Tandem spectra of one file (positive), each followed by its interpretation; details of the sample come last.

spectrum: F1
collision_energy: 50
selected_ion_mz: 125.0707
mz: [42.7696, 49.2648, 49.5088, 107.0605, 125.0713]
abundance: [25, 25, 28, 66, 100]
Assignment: Ion formula C6H9N2O+; adduct and structure open. A better scan would help confirm this. RT 831 s.

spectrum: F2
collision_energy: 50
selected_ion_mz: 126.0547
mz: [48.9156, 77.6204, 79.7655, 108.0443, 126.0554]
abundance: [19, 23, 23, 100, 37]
assignment: [null, null, null, "C6H6NO+ (H2O lost)", "precursor"]
Assignment: Ion formula C6H8NO2+; adduct and structure open. A better scan would help confirm this. The spectrum may be mixed. RT 815 s.

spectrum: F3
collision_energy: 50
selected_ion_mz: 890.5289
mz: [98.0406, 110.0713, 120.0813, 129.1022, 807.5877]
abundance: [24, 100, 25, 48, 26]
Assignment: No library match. Formula: undetermined. The spectrum may be mixed. RT 830 s.

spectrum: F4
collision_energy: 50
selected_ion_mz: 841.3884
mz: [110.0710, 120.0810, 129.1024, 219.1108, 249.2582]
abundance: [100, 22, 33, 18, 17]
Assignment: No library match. Formula: undetermined. The spectrum may be mixed. RT 840 s.

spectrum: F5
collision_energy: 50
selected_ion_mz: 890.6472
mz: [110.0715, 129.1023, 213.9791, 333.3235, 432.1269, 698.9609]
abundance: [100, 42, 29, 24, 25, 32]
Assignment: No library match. Formula: undetermined. The spectrum may be mixed. RT 828 s.

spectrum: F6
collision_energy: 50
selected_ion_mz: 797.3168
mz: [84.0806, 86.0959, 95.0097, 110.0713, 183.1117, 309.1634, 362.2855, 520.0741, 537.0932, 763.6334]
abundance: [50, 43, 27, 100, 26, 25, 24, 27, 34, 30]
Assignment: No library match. Formula: undetermined. The spectrum may be mixed. RT 848 s.

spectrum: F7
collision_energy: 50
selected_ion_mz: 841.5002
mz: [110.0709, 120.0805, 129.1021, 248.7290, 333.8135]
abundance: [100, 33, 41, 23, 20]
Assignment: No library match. Formula: undetermined. The spectrum may be mixed. RT 838 s.

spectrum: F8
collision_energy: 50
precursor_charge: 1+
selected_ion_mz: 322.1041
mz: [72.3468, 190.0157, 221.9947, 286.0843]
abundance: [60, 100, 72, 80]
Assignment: Best ion formula, uncertain: C17H17NNaO4+. Some main peaks are unassigned, so the spectrum may be mixed. RT 826 s.

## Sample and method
Species: Homo sapiens (uninfected)
Acquired on: Thermo Orbitrap Exploris 240
This injection: health: uninfected; dose: 41 µM; time: 8 h; material: red blood cells; chromatography: HILIC; Atlantis Premier BEH Z-HILIC (100 x 2.1mm, 1.7um)
Data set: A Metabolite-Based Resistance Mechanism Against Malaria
